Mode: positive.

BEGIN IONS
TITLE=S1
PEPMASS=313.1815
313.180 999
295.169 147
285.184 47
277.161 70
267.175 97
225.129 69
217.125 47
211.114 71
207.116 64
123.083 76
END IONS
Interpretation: The ion is C20H25O3+. This scan alone may not settle the call. Confidence 0.91. It comes off at 11.0 min.

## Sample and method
Instrument: Maxis II q-TOF
Preparation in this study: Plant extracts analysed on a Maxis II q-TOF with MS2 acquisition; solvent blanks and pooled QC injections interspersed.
Sample metadata: run type: pooled QC
Dataset: Various plant parts
